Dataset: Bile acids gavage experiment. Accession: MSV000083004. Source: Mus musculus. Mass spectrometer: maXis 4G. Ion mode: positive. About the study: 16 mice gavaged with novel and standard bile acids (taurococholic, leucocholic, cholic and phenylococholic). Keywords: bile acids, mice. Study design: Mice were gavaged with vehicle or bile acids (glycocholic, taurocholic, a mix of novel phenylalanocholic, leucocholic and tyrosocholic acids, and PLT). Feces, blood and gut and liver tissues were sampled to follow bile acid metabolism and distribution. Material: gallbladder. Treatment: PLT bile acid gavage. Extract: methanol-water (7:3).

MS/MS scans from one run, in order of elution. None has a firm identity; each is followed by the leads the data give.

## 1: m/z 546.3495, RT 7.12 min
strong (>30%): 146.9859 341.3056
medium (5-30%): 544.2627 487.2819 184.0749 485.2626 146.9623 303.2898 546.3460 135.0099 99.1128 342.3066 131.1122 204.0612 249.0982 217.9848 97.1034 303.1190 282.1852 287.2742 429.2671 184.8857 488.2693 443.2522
Ion formula C26H54NNaO7P+; adduct and structure open.

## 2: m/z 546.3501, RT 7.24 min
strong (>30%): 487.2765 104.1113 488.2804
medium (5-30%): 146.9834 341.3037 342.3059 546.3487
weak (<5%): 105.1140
Ion formula C26H54NNaO7P+; adduct and structure open. A better scan would help confirm this.

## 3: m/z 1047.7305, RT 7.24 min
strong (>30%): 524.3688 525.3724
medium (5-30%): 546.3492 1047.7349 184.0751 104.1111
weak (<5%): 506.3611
Ion formula C52H109N2O14P2+; adduct and structure open. Much of the strong signal is not assigned to this ion.

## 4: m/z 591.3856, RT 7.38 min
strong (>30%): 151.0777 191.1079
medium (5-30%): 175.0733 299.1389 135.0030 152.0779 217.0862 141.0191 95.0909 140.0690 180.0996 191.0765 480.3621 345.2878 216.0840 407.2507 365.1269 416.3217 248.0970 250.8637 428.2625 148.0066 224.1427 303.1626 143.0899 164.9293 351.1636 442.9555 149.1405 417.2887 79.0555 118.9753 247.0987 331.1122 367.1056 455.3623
Ion formula C34H55O8+; adduct and structure open. A better scan would help confirm this. Much of the strong signal is not assigned to this ion.

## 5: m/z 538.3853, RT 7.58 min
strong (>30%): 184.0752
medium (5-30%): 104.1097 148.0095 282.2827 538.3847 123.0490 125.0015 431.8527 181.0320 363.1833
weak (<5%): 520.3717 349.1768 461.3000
Tentatively the lipid LPC 19:0 (C27H56NO7P, [M+H]+). A better scan would help confirm this.

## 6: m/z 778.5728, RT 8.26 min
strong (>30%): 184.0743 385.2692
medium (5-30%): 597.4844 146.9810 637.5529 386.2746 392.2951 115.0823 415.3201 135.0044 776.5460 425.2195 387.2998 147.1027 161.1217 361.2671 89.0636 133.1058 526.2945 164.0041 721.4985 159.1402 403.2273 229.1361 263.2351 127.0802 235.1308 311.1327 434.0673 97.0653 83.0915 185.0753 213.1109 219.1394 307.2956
Best ion formula, uncertain: C45H81NO7P+. A better scan would help confirm this.

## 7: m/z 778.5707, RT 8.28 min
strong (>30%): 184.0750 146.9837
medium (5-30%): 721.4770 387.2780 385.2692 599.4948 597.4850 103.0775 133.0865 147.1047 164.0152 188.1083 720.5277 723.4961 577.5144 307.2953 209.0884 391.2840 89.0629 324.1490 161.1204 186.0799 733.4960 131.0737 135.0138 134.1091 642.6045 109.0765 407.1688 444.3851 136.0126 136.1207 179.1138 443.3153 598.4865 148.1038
Best ion formula, uncertain: C45H81NO7P+.

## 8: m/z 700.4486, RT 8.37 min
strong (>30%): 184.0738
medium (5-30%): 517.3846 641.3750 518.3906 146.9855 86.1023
Ion formula C35H68NNaO9P+; adduct and structure open. Class: Glycerophospholipids. A better scan would help confirm this.

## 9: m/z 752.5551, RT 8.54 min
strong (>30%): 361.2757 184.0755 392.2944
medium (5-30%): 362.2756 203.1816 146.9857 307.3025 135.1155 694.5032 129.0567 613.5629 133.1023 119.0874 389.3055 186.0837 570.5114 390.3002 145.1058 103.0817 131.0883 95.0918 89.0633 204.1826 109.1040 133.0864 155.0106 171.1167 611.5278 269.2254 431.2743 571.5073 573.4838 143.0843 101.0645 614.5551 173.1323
Likely formula C43H78NO7P ([M+H]+, ion C43H79NO7P+). Class: Glycerophospholipids.

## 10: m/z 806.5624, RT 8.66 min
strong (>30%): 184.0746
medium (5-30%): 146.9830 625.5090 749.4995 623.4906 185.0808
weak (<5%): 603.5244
Likely formula C46H80NO8P ([M+H]+, ion C46H81NO8P+). Class: Glycerophospholipids.

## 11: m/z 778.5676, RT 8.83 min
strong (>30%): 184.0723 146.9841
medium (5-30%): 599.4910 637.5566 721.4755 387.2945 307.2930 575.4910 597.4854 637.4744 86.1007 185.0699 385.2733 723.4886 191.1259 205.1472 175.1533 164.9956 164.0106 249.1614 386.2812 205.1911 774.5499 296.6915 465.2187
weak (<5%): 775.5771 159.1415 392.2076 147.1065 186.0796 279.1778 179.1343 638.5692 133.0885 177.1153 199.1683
Best ion formula, uncertain: C45H81NO7P+.

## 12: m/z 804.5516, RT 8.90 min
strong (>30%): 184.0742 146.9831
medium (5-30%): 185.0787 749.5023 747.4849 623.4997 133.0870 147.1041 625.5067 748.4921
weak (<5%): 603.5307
Likely formula C46H78NO8P ([M+H]+, ion C46H79NO8P+). A better scan would help confirm this.

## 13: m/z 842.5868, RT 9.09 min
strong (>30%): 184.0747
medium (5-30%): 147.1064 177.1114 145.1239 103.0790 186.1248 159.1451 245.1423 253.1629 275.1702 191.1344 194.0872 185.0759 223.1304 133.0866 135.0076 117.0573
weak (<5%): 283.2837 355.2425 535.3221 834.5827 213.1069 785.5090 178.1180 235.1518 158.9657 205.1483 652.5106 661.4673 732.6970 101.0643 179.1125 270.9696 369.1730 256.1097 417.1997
Best ion formula, uncertain: C46H85NO10P+.

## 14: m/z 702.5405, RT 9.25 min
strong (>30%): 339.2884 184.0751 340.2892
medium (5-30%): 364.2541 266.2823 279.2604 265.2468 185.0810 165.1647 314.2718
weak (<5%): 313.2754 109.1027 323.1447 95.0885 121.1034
Ion formula C39H77NO7P+; adduct and structure open.

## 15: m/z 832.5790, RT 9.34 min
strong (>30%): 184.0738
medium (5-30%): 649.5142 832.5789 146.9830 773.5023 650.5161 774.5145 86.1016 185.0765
Likely formula C48H82NO8P ([M+H]+, ion C48H83NO8P+). A better scan would help confirm this.

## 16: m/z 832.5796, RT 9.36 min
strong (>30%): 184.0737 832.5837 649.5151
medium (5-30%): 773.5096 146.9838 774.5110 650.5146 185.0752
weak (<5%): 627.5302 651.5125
Best ion formula, uncertain: C46H84NNaO8P+. Class: Glycerophospholipids.
